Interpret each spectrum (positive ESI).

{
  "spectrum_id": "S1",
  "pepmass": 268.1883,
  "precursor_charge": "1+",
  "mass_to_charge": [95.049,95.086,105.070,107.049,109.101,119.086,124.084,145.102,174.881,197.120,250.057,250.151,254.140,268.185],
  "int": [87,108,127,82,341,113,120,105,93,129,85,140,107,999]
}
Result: No confident formula. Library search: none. It comes off at 461 s.

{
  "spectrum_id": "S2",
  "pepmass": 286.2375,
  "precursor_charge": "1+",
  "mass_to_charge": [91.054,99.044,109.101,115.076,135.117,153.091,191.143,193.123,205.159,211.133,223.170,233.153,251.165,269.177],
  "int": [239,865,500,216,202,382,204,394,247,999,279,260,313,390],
  "assignment": ["C7H7+ (C9H25NO3 lost)","C5H7O2+ (C11H25NO lost)","C8H13+ (C8H19NO3 lost)","C6H11O2+ (C10H21NO lost)","C10H15+ (C6H17NO3 lost)","C9H13O2+ (C7H19NO lost)","C13H19O+ (C3H13NO2 lost)","","C14H21O+ (C2H11NO2 lost)","","C14H23O2+ (C2H9NO lost)","","",""]
}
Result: Tentative composition C16H32NO3+. This scan alone may not settle the call. Estimated probability 0.76. It comes off at 461 s.

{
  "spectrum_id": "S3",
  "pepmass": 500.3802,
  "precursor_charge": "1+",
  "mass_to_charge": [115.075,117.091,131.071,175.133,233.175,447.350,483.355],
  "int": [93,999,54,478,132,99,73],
  "assignment": ["C6H11O2+","C6H13O2+","C6H11O3+","C9H19O3+","C12H25O4+","","C24H51O9+ (NH3 lost)"]
}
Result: Likely PPG (8), CC(O)COC(C)COC(C)COC(C)COC(C)COC(C)COC(C)COC(C)CO (C24H50O9, [M+NH4]+). Likely class: Organooxygen compounds. Estimated probability 0.77. It comes off at 465 s.
Structure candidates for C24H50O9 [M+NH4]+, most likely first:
  PPG (8), CC(O)COC(C)COC(C)COC(C)COC(C)COC(C)COC(C)COC(C)CO (77%)
  OCCCOCCCOCCCOCCCOCCCOCCCOCCCOCCCO (5%)
  CC(O)COC(C)COC(C)COC(C)COCC(C)OCC(C)OCC(C)OCC(C)O (4%)
  none of these (14%)

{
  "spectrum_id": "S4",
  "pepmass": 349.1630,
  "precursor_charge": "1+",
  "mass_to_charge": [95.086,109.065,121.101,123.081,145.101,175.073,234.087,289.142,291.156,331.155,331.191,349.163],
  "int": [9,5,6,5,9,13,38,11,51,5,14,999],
  "assignment": ["C7H11+","C7H9O+","C9H13+","C8H11O+","C11H13+","C9H12NaO2+ (C8H14O4 lost)","C11H15NaO4+•","C15H22NaO4+ (C2H4O2 lost)","C15H24NaO4+ (C2H2O2 lost)","","","C17H26NaO6+ (precursor)"]
}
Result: Tentative composition C17H26NaO6+. This scan alone may not settle the call. Estimated probability 0.70. It comes off at 466 s.

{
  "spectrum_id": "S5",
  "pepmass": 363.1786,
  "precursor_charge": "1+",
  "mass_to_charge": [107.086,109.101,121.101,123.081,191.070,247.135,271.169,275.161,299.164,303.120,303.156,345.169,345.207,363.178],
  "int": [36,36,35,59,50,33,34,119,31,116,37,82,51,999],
  "assignment": ["C8H11+","C8H13+","C9H13+","C8H11O+","C11H11O3+ (C7H17NaO3 lost)","","C18H23O2+ (H5NaO4 lost)","","","C15H20NaO5+ (C3H8O lost)","","","","C18H28NaO6+ (precursor)"]
}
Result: Tentative composition C18H28NaO6+. Estimated probability 0.82. It comes off at 467 s.

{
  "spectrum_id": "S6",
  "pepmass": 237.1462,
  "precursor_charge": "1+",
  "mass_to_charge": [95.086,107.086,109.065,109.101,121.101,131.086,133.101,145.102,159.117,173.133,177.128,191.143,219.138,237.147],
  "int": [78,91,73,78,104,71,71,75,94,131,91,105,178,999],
  "assignment": ["C7H11+ (C5H11NaO3 lost)","C8H11+ (C4H11NaO3 lost)","C7H9O+ (C5H13NaO2 lost)","C8H13+ (C4H9NaO3 lost)","C9H13+ (C3H9NaO3 lost)","C10H11+ (C2H11NaO3 lost)","C10H13+ (C2H9NaO3 lost)","C11H13+ (CH9NaO3 lost)","C12H15+ (H7NaO3 lost)","","C12H17O+ (H5NaO2 lost)","","","C12H22NaO3+ (precursor)"]
}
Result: Ion C12H22NaO3+, likely [M+Na]+ of C12H22O3; structure open. This ion alone may not settle the call. Estimated probability 0.87. It comes off at 468 s.

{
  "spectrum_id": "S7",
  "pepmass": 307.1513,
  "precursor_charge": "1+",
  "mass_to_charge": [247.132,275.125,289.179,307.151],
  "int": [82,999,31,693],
  "assignment": ["C15H19O3+ (H5NaO2 lost)","C14H20NaO4+ (CH4O lost)","","C15H24NaO5+ (precursor)"]
}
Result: Ion C15H24NaO5+, likely [M+Na]+ of C15H24O5; structure open. This scan alone may not settle the call. Estimated probability 0.86. It comes off at 469 s.
Structure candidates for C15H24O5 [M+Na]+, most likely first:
  Dihydroartemisinin, CC1CCC2C(C)C(O)OC3OC4(C)CCC1C32OO4 (30%)
  CC1CCC2C(C)C(O)OC3OCC4(C)CC1C32OO4 (16%)
  CC(C=O)C1CCC(C)C2CCC3(C)OOC12C(O)O3 (13%)
  CC1C(O)OC2OC3(C)CCC4(C)CCCC1C24OO3 (4%)
  CC1CCC2C(C)C(O)OC3OC4(C)OC32C1CC4O (3%)
  none of these (34%)

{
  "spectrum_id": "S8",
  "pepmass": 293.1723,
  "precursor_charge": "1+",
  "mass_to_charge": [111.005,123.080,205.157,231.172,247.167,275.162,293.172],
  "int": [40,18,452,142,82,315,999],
  "assignment": ["C3H4NaO3+ (C12H22O lost)","C8H11O+ (C7H15NaO3 lost)","C12H22NaO+ (C3H4O3 lost)","C14H24NaO+ (CH2O3 lost)","C14H24NaO2+ (CH2O2 lost)","C15H24NaO3+ (H2O lost)","C15H26NaO4+ (precursor)"]
}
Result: Ion C15H26NaO4+, likely [M+Na]+ of C15H26O4; structure open. Estimated probability 0.84. It comes off at 469 s.

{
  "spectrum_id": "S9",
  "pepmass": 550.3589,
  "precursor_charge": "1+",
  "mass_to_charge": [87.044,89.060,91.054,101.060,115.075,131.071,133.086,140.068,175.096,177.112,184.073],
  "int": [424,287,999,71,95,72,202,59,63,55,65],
  "assignment": ["C4H7O2+","C4H9O2+","C7H7+","C5H9O2+","C6H11O2+","C6H11O3+","C6H13O3+","","C8H15O4+","C8H17O4+",""]
}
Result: Tentative composition C27H52NO10+. Estimated probability 0.51. It comes off at 469 s.

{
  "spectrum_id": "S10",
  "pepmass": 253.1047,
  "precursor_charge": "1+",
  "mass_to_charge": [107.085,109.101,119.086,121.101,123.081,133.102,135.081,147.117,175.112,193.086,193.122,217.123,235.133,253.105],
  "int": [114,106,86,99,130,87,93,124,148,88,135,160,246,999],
  "assignment": ["C8H11+ (C3H7NaO5 lost)","C8H13+ (C3H5NaO5 lost)","C9H11+ (C2H7NaO5 lost)","C9H13+ (C2H5NaO5 lost)","C8H11O+ (C3H7NaO4 lost)","C10H13+ (CH5NaO5 lost)","C9H11O+ (C2H7NaO4 lost)","","","C11H13O3+ (H5NaO2 lost)","","","","C11H18NaO5+ (precursor)"]
}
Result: Ion C11H18NaO5+, likely [M+Na]+ of C11H18O5; structure open. Estimated probability 0.78. It comes off at 471 s.

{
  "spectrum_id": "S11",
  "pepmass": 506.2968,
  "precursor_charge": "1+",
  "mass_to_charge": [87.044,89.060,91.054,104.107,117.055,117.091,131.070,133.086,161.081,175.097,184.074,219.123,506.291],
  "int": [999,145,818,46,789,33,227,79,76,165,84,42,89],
  "assignment": ["C4H7O2+","C4H9O2+","C7H7+","","C5H9O3+","","C6H11O3+","C6H13O3+","C7H13O4+","C8H15O4+","","C10H19O5+","C24H44NO10+ (precursor)"]
}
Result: Tentatively COC(=O)COCCOCCOCCOCCOCCOCCOCCOCc1ccccc1 or a related isomer (C24H40O10, [M+NH4]+). Estimated probability 0.52. It comes off at 473 s.
Structure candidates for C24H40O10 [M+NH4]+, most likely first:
  COC(=O)COCCOCCOCCOCCOCCOCCOCCOCc1ccccc1 (22%)
  O=C(CCOCCOCCOCCOCCOCCOCCOCCO)OCc1ccccc1 (14%)
  O=C(O)CCOCCOCCOCCOCCOCCOCCOCCOCc1ccccc1 (12%)
  none of these (52%)

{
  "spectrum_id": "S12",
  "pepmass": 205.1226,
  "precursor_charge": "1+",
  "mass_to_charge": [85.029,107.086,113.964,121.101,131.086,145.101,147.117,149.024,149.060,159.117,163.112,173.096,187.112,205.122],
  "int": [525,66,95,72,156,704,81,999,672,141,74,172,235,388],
  "assignment": ["C4H5O2+ (C9H12 lost)","C8H11+ (C5H6O2 lost)","","C9H13+ (C4H4O2 lost)","C10H11+ (C3H6O2 lost)","C11H13+ (C2H4O2 lost)","C11H15+ (C2H2O2 lost)","","C9H9O2+ (C4H8 lost)","C12H15+ (CH2O2 lost)","C11H15O+ (C2H2O lost)","C12H13O+ (CH4O lost)","C13H15O+ (H2O lost)","C13H17O2+ (precursor)"]
}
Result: The ion is C13H17O2+. Estimated probability 0.99. It comes off at 478 s.

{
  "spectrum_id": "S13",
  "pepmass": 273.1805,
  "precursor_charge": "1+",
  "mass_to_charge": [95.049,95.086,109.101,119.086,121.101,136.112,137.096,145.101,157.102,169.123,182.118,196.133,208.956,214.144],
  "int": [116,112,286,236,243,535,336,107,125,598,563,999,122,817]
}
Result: Losses from the precursor: C3H9NO2 to 182.118. Fragments with one fitting formula: 169.123 C10H17O2+, 137.096 C9H13O+, 136.112 C9H14N+, 121.101 C9H13+, 109.101 C8H13+, 95.086 C7H11+, 95.049 C6H7O+. Tentative formulas, best first: C13H25N2O4+ 0.33. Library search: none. It comes off at 479 s.

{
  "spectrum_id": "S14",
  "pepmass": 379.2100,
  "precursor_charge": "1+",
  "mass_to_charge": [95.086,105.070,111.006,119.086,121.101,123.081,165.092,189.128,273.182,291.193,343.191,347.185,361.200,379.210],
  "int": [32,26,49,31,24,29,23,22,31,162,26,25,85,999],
  "assignment": ["C7H11+","C8H9+","C3H4NaO3+","C9H11+","C9H13+","C8H11O+","C10H13O2+","C13H17O+ (C6H15NaO5 lost)","C16H26NaO2+ (C3H6O4 lost)","C16H28NaO3+ (C3H4O3 lost)","","","C19H30NaO5+ (H2O lost)","C19H32NaO6+ (precursor)"]
}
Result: Tentative composition C19H32NaO6+. Estimated probability 0.61. It comes off at 479 s.

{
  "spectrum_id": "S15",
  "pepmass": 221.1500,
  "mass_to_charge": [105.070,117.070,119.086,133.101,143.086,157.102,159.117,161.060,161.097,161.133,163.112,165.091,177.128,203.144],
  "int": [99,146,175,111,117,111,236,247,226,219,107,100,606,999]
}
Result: No confident formula. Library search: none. It comes off at 479 s.

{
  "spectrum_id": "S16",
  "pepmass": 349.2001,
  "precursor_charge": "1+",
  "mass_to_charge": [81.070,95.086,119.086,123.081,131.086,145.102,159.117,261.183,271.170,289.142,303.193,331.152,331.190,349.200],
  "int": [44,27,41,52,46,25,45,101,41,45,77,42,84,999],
  "assignment": ["C6H9+","C7H11+","C9H11+","C8H11O+","C10H11+","C11H13+","C12H15+ (C8H14O5 lost)","","C18H23O2+ (C2H6O3 lost)","","","","","C20H29O5+ (precursor)"]
}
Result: Tentative composition C20H29O5+. This scan alone may not settle the call. Estimated probability 0.85. It comes off at 480 s.

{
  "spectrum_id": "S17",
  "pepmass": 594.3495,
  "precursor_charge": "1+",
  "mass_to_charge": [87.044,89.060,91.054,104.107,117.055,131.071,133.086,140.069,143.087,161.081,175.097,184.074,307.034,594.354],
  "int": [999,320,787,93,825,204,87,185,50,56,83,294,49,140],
  "assignment": ["C4H7O2+","C4H9O2+","C7H7+","","C5H9O3+","C6H11O3+","C6H13O3+","","","C7H13O4+","C8H15O4+","C9H12O4+•","","C28H52NO12+ (precursor)"]
}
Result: Ion C28H52NO12+, likely [M+NH4]+ of C28H48O12; structure open. Estimated probability 0.83. It comes off at 481 s.
Structure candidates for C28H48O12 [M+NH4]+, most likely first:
  O=C(O)CCOCCOCCOCCOCCOCCOCCOCCOCCOCCOCc1ccccc1 (19%)
  O=C(CCOCCOCCOCCOCCOCCOCCOCCOCCOCCO)OCc1ccccc1 (15%)
  COC(=O)COCCOCCOCCOCCOCCOCCOCCOCCOCCOCc1ccccc1 (4%)
  COC(=O)CCOCCOCCOCCOCCOCCOCCOCCOCC(O)COCc1ccccc1 (in silico) (3%)
  none of these (59%)

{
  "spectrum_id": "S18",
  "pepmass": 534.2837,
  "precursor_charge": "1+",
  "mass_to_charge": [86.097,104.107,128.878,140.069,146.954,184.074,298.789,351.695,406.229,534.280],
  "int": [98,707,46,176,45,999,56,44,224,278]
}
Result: Fragments with one fitting formula: 104.107 C5H14NO+, 86.097 C5H12N+. Often a marker: 104.107 (choline); isomers are possible. No confident formula. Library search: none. It comes off at 481 s.

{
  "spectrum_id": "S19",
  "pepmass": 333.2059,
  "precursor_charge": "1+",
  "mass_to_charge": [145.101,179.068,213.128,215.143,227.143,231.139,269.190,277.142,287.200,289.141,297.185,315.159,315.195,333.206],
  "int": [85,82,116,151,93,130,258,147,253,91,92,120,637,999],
  "assignment": ["C11H13+ (C9H16O4 lost)","","C15H17O+ (C5H12O3 lost)","C15H19O+ (C5H10O3 lost)","C16H19O+ (C4H10O3 lost)","C15H19O2+ (C5H10O2 lost)","C19H25O+ (CH2O2 + H2O lost)","","","","C20H25O2+ (2 H2O lost)","","C20H27O3+ (H2O lost)","C20H29O4+ (precursor)"]
}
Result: Ion C20H29O4+, likely [M+H]+ of C20H28O4; structure open. Estimated probability 0.84. It comes off at 482 s.

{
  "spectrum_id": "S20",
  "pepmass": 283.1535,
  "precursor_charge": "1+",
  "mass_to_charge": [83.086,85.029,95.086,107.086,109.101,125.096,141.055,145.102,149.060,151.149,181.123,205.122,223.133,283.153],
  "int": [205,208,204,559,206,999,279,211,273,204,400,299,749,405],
  "assignment": ["C6H11+","C4H5O2+ (C11H18O3 lost)","C7H11+ (C8H12O5 lost)","C8H11+ (C7H12O5 lost)","C8H13+ (C7H10O5 lost)","C8H13O+ (C7H10O4 lost)","C7H9O3+ (C8H14O2 lost)","C11H13+ (C4H10O5 lost)","C9H9O2+ (C6H14O3 lost)","C11H19+ (C4H4O5 lost)","C11H17O2+ (C4H6O3 lost)","C13H17O2+ (C2H6O3 lost)","C13H19O3+ (C2H4O2 lost)","C15H23O5+ (precursor)"]
}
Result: Ion C15H23O5+, likely [M+H]+ of C15H22O5; structure open. Estimated probability 0.86. It comes off at 482 s.

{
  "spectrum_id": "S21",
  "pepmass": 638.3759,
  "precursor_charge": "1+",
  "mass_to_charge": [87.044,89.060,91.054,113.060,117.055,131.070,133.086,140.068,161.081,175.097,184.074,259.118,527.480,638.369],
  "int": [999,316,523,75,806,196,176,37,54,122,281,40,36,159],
  "assignment": ["C4H7O2+","C4H9O2+","C7H7+","C6H9O2+","C5H9O3+","C6H11O3+","C6H13O3+","","C7H13O4+","C8H15O4+","C9H12O4+•","","","C30H56NO13+ (precursor)"]
}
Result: Ion C30H56NO13+, likely [M+NH4]+ of C30H52O13; structure open. Estimated probability 0.85. It comes off at 483 s.
Structure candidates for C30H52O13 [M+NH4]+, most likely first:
  O=C(O)CCOCCOCCOCCOCCOCCOCCOCCOCCOCCOCCOCc1ccccc1 (20%)
  COC(=O)COCCOCCOCCOCCOCCOCCOCCOCCOCCOCCOCc1ccccc1 (17%)
  O=C(CCOCCOCCOCCOCCOCCOCCOCCOCCOCCOCCO)OCc1ccccc1 (9%)
  COC(=O)CCOCCOCCOCCOCCOCCOCCOCCOCCOCCOCCOc1ccccc1 (3%)
  none of these (51%)

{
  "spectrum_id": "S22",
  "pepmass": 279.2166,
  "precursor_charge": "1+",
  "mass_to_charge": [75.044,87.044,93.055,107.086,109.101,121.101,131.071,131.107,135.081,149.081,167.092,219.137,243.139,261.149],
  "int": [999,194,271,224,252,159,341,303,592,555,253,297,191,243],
  "assignment": ["C3H7O2+","C4H7O2+ (C10H24O3 lost)","C3H9O3+ (C11H22O2 lost)","C8H11+ (C6H20O5 lost)","C8H13+ (C6H18O5 lost)","C9H13+ (C5H18O5 lost)","C6H11O3+ (C8H20O2 lost)","C7H15O2+ (C7H16O3 lost)","C9H11O+ (C5H20O4 lost)","C6H13O4+ (C8H18O lost)","C6H15O5+ (C8H16 lost)","","",""]
}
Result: Tentative composition C14H31O5+. The call may need more than this one scan. Estimated probability 0.54. It comes off at 483 s.

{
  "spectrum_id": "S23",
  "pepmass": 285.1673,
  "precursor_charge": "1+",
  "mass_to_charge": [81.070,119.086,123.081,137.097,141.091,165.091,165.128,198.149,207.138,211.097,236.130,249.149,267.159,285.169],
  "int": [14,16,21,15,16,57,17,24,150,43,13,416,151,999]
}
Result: The ion is C13H26NaO5+. This ion alone may not settle the call. It comes off at 483 s.

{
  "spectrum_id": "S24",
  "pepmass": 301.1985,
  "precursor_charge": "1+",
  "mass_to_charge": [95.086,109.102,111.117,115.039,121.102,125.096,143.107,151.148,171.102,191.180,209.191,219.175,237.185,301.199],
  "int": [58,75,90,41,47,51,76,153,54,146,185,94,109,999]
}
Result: Fragments with one fitting formula: 151.148 C11H19+, 121.102 C9H13+, 111.117 C8H15+, 109.102 C8H13+, 95.086 C7H11+. No confident formula. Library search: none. It comes off at 484 s.

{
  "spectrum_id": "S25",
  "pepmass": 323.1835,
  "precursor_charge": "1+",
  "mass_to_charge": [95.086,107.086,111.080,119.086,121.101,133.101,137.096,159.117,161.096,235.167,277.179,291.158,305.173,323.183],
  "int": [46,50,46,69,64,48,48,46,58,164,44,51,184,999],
  "assignment": ["C7H11+","C8H11+","C7H11O+","C9H11+","C9H13+","C10H13+ (C6H15NaO5 lost)","C9H13O+ (C7H15NaO4 lost)","C12H15+ (C4H13NaO5 lost)","C11H13O+ (C5H15NaO4 lost)","C13H24NaO2+ (C3H4O3 lost)","","C15H24NaO4+ (CH4O lost)","C16H26NaO4+ (H2O lost)","C16H28NaO5+ (precursor)"]
}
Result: Tentative composition C16H28NaO5+. Estimated probability 0.73. It comes off at 484 s.

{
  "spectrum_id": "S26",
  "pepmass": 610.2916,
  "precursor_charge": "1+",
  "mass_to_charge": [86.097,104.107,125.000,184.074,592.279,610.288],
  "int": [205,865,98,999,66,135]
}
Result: Fragments with one fitting formula: 104.107 C5H14NO+, 86.097 C5H12N+. Often a marker: 104.107 (choline); isomers are possible. No confident formula. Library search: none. It comes off at 485 s.

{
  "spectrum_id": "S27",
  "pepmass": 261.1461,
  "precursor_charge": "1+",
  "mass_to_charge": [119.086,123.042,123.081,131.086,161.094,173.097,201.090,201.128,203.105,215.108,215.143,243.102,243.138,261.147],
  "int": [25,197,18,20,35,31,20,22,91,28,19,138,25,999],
  "assignment": ["C9H11+ (C5H11NaO3 lost)","C5H8NaO2+ (C9H14O lost)","C8H11O+ (C6H11NaO2 lost)","C10H11+ (C4H11NaO3 lost)","C9H14NaO+ (C5H8O2 lost)","C12H13O+ (C2H9NaO2 lost)","","C14H17O+ (H5NaO2 lost)","C11H16NaO2+ (C3H6O lost)","","","","","C14H22NaO3+ (precursor)"]
}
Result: Ion C14H22NaO3+, likely [M+Na]+ of C14H22O3; structure open. Estimated probability 0.80. It comes off at 486 s.

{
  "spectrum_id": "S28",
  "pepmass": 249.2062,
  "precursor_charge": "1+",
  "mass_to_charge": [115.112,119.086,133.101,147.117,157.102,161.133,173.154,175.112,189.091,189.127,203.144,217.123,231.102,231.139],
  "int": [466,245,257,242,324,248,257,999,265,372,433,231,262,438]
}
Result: Tentative composition C13H29O4+. This scan alone may not settle the call. It comes off at 486 s.

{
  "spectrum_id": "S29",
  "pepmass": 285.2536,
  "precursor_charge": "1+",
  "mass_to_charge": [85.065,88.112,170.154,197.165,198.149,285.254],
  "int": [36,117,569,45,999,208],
  "assignment": ["","C5H14N+ (C11H19NO2 lost)","C10H20NO+ (C6H13NO lost)","C11H21N2O+ (C5H12O lost)","C11H20NO2+ (C5H13N lost)","C16H33N2O2+ (precursor)"]
}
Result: Tentatively N,N'-dipentylhexanediamide, CCCCCNC(=O)CCCCC(=O)NCCCCC (C16H32N2O2, [M+H]+). Likely class: Fatty Acyls. Estimated probability 0.59. It comes off at 488 s.
Structure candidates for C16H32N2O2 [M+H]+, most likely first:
  N,N'-dipentylhexanediamide, CCCCCNC(=O)CCCCC(=O)NCCCCC (59%)
  N,N'-bis(3-methylbutyl)hexanediamide, CC(C)CCNC(=O)CCCCC(=O)NCCC(C)C (6%)
  none of these (35%)

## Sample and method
Species: Pseudo-nitzschia multiseries
Mass spectrometer: Q-Exactive
Study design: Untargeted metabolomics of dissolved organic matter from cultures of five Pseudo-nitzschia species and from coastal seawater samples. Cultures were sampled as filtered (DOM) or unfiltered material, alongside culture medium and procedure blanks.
Extract: unfiltered
Material: culture dissolved organic matter
Project: Pseudonitzschia Metabolomes
MassIVE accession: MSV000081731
